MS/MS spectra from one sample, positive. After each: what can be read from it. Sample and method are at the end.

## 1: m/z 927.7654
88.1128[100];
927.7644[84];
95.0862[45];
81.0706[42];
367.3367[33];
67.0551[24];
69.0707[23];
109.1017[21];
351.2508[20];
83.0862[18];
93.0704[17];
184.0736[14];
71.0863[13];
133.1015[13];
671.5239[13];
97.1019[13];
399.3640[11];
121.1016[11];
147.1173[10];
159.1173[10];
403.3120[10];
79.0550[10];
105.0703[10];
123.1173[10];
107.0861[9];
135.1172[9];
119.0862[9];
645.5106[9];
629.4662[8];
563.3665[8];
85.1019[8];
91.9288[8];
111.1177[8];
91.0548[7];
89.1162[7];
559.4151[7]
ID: Fragments with one fitting formula: 159.1173 C12H15+, 147.1173 C11H15+, 135.1172 C10H15+, 133.1015 C10H13+, 123.1173 C9H15+, 121.1016 C9H13+, 119.0862 C9H11+, 111.1177 C8H15+, 109.1017 C8H13+, 107.0861 C8H11+, 105.0703 C8H9+, 97.1019 C7H13+, 95.0862 C7H11+, 93.0704 C7H9+, 91.0548 C7H7+, 88.1128 C5H14N+, 85.1019 C6H13+, 83.0862 C6H11+, 81.0706 C6H9+, 79.0550 C6H7+, 71.0863 C5H11+, 69.0707 C5H9+, 67.0551 C5H7+. Formula: undetermined. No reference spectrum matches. Retention time: 14.8 min.

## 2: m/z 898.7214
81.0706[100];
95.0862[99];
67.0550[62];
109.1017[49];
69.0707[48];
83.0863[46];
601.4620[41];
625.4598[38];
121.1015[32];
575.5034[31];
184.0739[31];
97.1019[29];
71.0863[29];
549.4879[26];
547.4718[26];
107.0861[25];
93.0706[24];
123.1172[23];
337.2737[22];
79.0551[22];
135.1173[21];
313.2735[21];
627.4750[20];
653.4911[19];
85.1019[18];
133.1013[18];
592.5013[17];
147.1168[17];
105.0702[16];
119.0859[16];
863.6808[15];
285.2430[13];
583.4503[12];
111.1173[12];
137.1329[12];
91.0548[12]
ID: Fragments with one fitting formula: 147.1168 C11H15+, 137.1329 C10H17+, 135.1173 C10H15+, 133.1013 C10H13+, 123.1172 C9H15+, 121.1015 C9H13+, 119.0859 C9H11+, 111.1173 C8H15+, 109.1017 C8H13+, 107.0861 C8H11+, 105.0702 C8H9+, 97.1019 C7H13+, 95.0862 C7H11+, 93.0706 C7H9+, 91.0548 C7H7+, 85.1019 C6H13+, 83.0863 C6H11+, 81.0706 C6H9+, 79.0551 C6H7+, 71.0863 C5H11+, 69.0707 C5H9+, 67.0550 C5H7+. Formula: undetermined. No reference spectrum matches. Retention time: 14.8 min.

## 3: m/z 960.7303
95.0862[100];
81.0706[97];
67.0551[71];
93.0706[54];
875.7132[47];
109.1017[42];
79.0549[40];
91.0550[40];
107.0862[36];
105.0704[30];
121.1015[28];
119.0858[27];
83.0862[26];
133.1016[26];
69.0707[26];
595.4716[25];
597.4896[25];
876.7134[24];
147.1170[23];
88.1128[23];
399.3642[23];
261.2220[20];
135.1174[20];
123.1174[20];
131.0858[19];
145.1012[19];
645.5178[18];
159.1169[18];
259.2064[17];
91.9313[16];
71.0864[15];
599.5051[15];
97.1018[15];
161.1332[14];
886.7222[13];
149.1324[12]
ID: Fragments with one fitting formula: 161.1332 C12H17+, 147.1170 C11H15+, 145.1012 C11H13+, 135.1174 C10H15+, 133.1016 C10H13+, 131.0858 C10H11+, 123.1174 C9H15+, 121.1015 C9H13+, 119.0858 C9H11+, 109.1017 C8H13+, 107.0862 C8H11+, 105.0704 C8H9+, 97.1018 C7H13+, 95.0862 C7H11+, 93.0706 C7H9+, 91.0550 C7H7+, 88.1128 C5H14N+, 83.0862 C6H11+, 81.0706 C6H9+, 79.0549 C6H7+, 71.0864 C5H11+, 69.0707 C5H9+, 67.0551 C5H7+. Formula: undetermined. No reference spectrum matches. Retention time: 14.8 min.

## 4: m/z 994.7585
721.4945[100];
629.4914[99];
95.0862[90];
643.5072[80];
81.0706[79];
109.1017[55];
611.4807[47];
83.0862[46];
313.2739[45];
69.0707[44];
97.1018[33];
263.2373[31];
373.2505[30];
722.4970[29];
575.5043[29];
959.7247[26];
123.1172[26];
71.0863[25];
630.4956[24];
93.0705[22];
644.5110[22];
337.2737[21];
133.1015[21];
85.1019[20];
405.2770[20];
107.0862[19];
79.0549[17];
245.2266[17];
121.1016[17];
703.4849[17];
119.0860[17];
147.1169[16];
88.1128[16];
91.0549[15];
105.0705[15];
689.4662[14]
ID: Neutral losses: H2O + NH3 to 959.7247. Fragments with one fitting formula: 147.1169 C11H15+, 133.1015 C10H13+, 123.1172 C9H15+, 121.1016 C9H13+, 119.0860 C9H11+, 109.1017 C8H13+, 107.0862 C8H11+, 105.0705 C8H9+, 97.1018 C7H13+, 95.0862 C7H11+, 93.0705 C7H9+, 91.0549 C7H7+, 88.1128 C5H14N+, 85.1019 C6H13+, 83.0862 C6H11+, 81.0706 C6H9+, 79.0549 C6H7+, 71.0863 C5H11+, 69.0707 C5H9+. Formula: undetermined. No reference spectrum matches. Retention time: 14.8 min.

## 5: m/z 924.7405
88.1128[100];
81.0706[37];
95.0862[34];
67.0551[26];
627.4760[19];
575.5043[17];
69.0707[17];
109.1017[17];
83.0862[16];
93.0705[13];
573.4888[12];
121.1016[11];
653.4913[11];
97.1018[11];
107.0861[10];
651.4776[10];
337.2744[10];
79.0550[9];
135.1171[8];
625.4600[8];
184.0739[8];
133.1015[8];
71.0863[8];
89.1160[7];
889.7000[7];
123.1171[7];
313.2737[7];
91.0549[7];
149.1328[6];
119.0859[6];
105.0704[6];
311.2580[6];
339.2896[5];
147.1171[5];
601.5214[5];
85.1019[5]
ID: Tentative composition C54H103NO8P+. This ion alone may not settle the call. Retention time: 14.8 min.
Assigned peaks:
  m/z 653.4913 C38H70O6P+
  m/z 651.4776 C38H68O6P+
  m/z 627.4760 C36H68O6P+
  m/z 625.4600 C36H66O6P+
  m/z 601.5214 C39H69O4+
  m/z 575.5043 C37H67O4+
  m/z 573.4888 C37H65O4+
  m/z 339.2896 C21H39O3+
  m/z 337.2744 C21H37O3+
  m/z 313.2737 C19H37O3+
  m/z 311.2580 C19H35O3+
  m/z 149.1328 C11H17+
  m/z 147.1171 C11H15+
  m/z 135.1171 C10H15+
  m/z 133.1015 C10H13+
  m/z 123.1171 C9H15+
  m/z 121.1016 C9H13+
  m/z 119.0859 C9H11+
  m/z 109.1017 C8H13+
  m/z 107.0861 C8H11+
  m/z 105.0704 C8H9+
  m/z 97.1018 C7H13+
  m/z 95.0862 C7H11+
  m/z 93.0705 C7H9+
  m/z 91.0549 C7H7+
  m/z 88.1128 C5H14N+
  m/z 85.1019 C6H13+
  m/z 83.0862 C6H11+
  m/z 81.0706 C6H9+
  m/z 79.0550 C6H7+
  m/z 71.0863 C5H11+
  m/z 69.0707 C5H9+
  m/z 67.0551 C5H7+

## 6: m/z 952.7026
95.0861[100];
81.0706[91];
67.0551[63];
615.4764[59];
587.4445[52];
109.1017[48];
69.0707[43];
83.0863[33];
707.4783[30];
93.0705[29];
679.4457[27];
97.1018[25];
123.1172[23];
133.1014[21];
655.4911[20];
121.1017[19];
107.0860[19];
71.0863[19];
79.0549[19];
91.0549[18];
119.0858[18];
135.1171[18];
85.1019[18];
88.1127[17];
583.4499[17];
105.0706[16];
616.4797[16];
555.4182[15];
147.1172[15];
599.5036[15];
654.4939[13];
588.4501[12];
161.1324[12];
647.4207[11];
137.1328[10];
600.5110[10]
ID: Fragments with one fitting formula: 147.1172 C11H15+, 137.1328 C10H17+, 135.1171 C10H15+, 133.1014 C10H13+, 123.1172 C9H15+, 121.1017 C9H13+, 119.0858 C9H11+, 109.1017 C8H13+, 107.0860 C8H11+, 105.0706 C8H9+, 97.1018 C7H13+, 95.0861 C7H11+, 93.0705 C7H9+, 91.0549 C7H7+, 88.1127 C5H14N+, 85.1019 C6H13+, 83.0863 C6H11+, 81.0706 C6H9+, 79.0549 C6H7+, 71.0863 C5H11+, 69.0707 C5H9+, 67.0551 C5H7+. Formula: undetermined. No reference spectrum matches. Retention time: 14.8 min.

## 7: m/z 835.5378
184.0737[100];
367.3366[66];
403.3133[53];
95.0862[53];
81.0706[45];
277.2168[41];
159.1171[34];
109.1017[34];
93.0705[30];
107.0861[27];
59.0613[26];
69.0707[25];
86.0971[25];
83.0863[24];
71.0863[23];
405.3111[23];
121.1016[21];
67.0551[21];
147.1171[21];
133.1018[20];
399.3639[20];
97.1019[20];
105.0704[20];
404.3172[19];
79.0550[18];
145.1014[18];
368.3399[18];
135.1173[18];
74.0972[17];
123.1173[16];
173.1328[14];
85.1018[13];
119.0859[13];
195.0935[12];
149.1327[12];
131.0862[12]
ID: Fragments with one fitting formula: 173.1328 C13H17+, 159.1171 C12H15+, 149.1327 C11H17+, 147.1171 C11H15+, 145.1014 C11H13+, 135.1173 C10H15+, 133.1018 C10H13+, 131.0862 C10H11+, 123.1173 C9H15+, 121.1016 C9H13+, 119.0859 C9H11+, 109.1017 C8H13+, 107.0861 C8H11+, 105.0704 C8H9+, 97.1019 C7H13+, 95.0862 C7H11+, 93.0705 C7H9+, 86.0971 C5H12N+, 85.1018 C6H13+, 83.0863 C6H11+, 81.0706 C6H9+, 79.0550 C6H7+, 74.0972 C4H12N+, 71.0863 C5H11+, 69.0707 C5H9+, 67.0551 C5H7+, 59.0613 C2H7N2+. Formula: undetermined. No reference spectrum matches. Retention time: 14.8 min.

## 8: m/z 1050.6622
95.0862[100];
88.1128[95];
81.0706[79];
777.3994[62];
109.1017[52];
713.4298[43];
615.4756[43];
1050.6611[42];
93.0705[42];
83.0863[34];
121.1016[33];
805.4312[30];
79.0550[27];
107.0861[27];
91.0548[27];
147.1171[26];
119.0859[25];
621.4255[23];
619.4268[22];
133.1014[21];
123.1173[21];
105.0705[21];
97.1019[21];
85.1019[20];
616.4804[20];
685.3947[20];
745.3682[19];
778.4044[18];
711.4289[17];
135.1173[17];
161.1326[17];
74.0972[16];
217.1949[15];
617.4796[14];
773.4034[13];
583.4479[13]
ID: Fragments with one fitting formula: 161.1326 C12H17+, 147.1171 C11H15+, 135.1173 C10H15+, 133.1014 C10H13+, 123.1173 C9H15+, 121.1016 C9H13+, 119.0859 C9H11+, 109.1017 C8H13+, 107.0861 C8H11+, 105.0705 C8H9+, 97.1019 C7H13+, 95.0862 C7H11+, 93.0705 C7H9+, 91.0548 C7H7+, 88.1128 C5H14N+, 85.1019 C6H13+, 83.0863 C6H11+, 81.0706 C6H9+, 79.0550 C6H7+, 74.0972 C4H12N+. Formula: undetermined. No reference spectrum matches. Retention time: 14.8 min.

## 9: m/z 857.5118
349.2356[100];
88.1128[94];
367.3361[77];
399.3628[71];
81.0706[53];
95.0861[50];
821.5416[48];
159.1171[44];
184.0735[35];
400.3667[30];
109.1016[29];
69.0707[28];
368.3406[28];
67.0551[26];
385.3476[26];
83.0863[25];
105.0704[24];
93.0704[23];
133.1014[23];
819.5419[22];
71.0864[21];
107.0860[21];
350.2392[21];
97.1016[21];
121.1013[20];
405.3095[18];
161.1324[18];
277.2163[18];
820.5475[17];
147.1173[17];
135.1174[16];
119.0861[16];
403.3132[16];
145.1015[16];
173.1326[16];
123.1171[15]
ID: Neutral losses: HCl to 821.5416. Fragments with one fitting formula: 159.1171 C12H15+, 147.1173 C11H15+, 145.1015 C11H13+, 135.1174 C10H15+, 133.1014 C10H13+, 123.1171 C9H15+, 121.1013 C9H13+, 119.0861 C9H11+, 109.1016 C8H13+, 107.0860 C8H11+, 105.0704 C8H9+, 97.1016 C7H13+, 95.0861 C7H11+, 93.0704 C7H9+, 88.1128 C5H14N+, 83.0863 C6H11+, 81.0706 C6H9+, 71.0864 C5H11+, 69.0707 C5H9+, 67.0551 C5H7+. Formula: undetermined. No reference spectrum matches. Retention time: 14.8 min.

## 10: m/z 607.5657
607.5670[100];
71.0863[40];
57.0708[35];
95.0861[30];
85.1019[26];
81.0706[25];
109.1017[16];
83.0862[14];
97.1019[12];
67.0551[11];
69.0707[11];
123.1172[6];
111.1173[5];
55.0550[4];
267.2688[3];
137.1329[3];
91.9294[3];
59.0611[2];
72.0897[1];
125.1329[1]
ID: Likely formula C39H76O5 ([M+H-H2O]+, ion C39H75O4+). Retention time: 14.8 min.
Assigned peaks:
  m/z 607.5670 precursor
  m/z 267.2688 C18H35O+
  m/z 137.1329 C10H17+
  m/z 123.1172 C9H15+
  m/z 111.1173 C8H15+
  m/z 109.1017 C8H13+
  m/z 97.1019 C7H13+
  m/z 95.0861 C7H11+
  m/z 85.1019 C6H13+
  m/z 83.0862 C6H11+
  m/z 81.0706 C6H9+
  m/z 71.0863 C5H11+
  m/z 69.0707 C5H9+
  m/z 67.0551 C5H7+
  m/z 57.0708 C4H9+
  m/z 55.0550 C4H7+

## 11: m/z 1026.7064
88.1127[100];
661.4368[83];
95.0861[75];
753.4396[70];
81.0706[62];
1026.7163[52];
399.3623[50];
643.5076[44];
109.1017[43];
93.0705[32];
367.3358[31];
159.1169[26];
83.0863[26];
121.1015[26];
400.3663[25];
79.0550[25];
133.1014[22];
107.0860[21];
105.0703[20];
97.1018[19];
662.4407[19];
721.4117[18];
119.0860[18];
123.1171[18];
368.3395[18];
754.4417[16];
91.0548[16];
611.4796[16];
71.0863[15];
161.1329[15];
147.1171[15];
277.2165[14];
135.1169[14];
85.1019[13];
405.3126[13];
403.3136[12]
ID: Fragments with one fitting formula: 161.1329 C12H17+, 159.1169 C12H15+, 147.1171 C11H15+, 135.1169 C10H15+, 133.1014 C10H13+, 123.1171 C9H15+, 121.1015 C9H13+, 119.0860 C9H11+, 109.1017 C8H13+, 107.0860 C8H11+, 105.0703 C8H9+, 97.1018 C7H13+, 95.0861 C7H11+, 93.0705 C7H9+, 91.0548 C7H7+, 88.1127 C5H14N+, 85.1019 C6H13+, 83.0863 C6H11+, 81.0706 C6H9+, 79.0550 C6H7+, 71.0863 C5H11+. Formula: undetermined. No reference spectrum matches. Retention time: 14.8 min.

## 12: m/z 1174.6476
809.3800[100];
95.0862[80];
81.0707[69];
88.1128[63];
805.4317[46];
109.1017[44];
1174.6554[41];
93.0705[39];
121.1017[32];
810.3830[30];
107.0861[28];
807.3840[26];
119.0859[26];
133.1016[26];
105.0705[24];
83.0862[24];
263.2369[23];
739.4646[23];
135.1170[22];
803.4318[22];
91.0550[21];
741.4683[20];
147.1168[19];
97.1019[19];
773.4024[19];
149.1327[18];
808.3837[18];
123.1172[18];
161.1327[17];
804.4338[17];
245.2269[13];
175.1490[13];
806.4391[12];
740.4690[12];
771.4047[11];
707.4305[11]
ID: Fragments with one fitting formula: 161.1327 C12H17+, 149.1327 C11H17+, 147.1168 C11H15+, 135.1170 C10H15+, 133.1016 C10H13+, 123.1172 C9H15+, 121.1017 C9H13+, 119.0859 C9H11+, 109.1017 C8H13+, 107.0861 C8H11+, 105.0705 C8H9+, 97.1019 C7H13+, 95.0862 C7H11+, 93.0705 C7H9+, 91.0550 C7H7+, 88.1128 C5H14N+, 83.0862 C6H11+, 81.0707 C6H9+. Formula: undetermined. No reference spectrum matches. Retention time: 14.8 min.

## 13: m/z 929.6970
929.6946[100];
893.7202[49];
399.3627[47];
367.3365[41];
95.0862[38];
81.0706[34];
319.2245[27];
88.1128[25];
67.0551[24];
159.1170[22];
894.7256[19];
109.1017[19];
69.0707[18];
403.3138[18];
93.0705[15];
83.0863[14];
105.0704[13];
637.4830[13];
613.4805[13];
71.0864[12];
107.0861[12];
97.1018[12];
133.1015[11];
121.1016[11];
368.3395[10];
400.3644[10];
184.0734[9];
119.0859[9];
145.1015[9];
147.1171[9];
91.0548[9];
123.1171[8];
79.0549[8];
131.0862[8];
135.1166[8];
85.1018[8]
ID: Neutral losses: HCl to 893.7202. Fragments with one fitting formula: 159.1170 C12H15+, 147.1171 C11H15+, 145.1015 C11H13+, 133.1015 C10H13+, 131.0862 C10H11+, 123.1171 C9H15+, 121.1016 C9H13+, 119.0859 C9H11+, 109.1017 C8H13+, 107.0861 C8H11+, 105.0704 C8H9+, 97.1018 C7H13+, 95.0862 C7H11+, 93.0705 C7H9+, 91.0548 C7H7+, 88.1128 C5H14N+, 85.1018 C6H13+, 83.0863 C6H11+, 81.0706 C6H9+, 79.0549 C6H7+, 71.0864 C5H11+, 69.0707 C5H9+, 67.0551 C5H7+. Formula: undetermined. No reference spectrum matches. Retention time: 14.8 min.

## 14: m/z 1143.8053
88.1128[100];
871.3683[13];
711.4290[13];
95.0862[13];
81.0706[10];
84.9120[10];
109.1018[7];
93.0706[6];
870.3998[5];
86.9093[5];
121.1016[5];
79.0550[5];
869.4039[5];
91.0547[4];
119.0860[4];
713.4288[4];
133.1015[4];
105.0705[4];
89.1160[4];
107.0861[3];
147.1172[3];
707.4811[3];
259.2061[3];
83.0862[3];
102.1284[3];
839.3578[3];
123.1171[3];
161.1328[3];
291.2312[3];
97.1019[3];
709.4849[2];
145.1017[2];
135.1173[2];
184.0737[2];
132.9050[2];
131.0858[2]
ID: Fragments with one fitting formula: 121.1016 C9H13+, 109.1018 C8H13+, 95.0862 C7H11+, 93.0706 C7H9+, 88.1128 C5H14N+, 81.0706 C6H9+. Formula: undetermined. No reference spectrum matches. Retention time: 14.9 min.

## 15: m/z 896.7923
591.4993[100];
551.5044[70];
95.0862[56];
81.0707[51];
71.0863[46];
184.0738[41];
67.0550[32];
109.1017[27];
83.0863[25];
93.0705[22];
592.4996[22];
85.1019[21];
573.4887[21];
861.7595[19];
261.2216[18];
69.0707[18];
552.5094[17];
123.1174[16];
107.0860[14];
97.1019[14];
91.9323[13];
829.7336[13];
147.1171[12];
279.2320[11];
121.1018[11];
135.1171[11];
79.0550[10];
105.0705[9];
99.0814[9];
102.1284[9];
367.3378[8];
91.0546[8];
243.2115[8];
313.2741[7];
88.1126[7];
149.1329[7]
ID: Neutral losses: H2O + NH3 to 861.7595. Fragments with one fitting formula: 149.1329 C11H17+, 147.1171 C11H15+, 135.1171 C10H15+, 123.1174 C9H15+, 121.1018 C9H13+, 109.1017 C8H13+, 107.0860 C8H11+, 105.0705 C8H9+, 102.1284 C6H16N+, 99.0814 C6H11O+, 97.1019 C7H13+, 95.0862 C7H11+, 93.0705 C7H9+, 91.0546 C7H7+, 88.1126 C5H14N+, 85.1019 C6H13+, 83.0863 C6H11+, 81.0707 C6H9+, 79.0550 C6H7+, 71.0863 C5H11+, 69.0707 C5H9+, 67.0550 C5H7+. Formula: undetermined. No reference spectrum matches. Retention time: 14.9 min.

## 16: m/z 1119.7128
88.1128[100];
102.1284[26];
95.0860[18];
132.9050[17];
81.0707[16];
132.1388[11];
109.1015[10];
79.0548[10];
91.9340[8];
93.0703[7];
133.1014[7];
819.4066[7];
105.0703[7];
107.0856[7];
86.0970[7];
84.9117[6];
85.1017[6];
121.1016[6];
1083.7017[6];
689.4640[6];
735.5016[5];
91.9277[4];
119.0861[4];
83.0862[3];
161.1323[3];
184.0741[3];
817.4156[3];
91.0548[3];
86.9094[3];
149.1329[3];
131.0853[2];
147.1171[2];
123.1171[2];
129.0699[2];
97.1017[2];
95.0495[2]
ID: Fragments with one fitting formula: 133.1014 C10H13+, 132.1388 C7H18NO+, 121.1016 C9H13+, 109.1015 C8H13+, 107.0856 C8H11+, 105.0703 C8H9+, 102.1284 C6H16N+, 95.0860 C7H11+, 93.0703 C7H9+, 88.1128 C5H14N+, 86.0970 C5H12N+, 85.1017 C6H13+, 81.0707 C6H9+, 79.0548 C6H7+. Formula: undetermined. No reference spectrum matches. Retention time: 14.9 min.

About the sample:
Organism or sample type: Homo sapiens
Acquired on: Q-Exactive
Preparation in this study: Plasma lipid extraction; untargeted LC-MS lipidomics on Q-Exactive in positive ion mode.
Material: plasma
Clinical group: early-stage lung cancer
Method: positive mode LC-MS, Q-Exactive
Study: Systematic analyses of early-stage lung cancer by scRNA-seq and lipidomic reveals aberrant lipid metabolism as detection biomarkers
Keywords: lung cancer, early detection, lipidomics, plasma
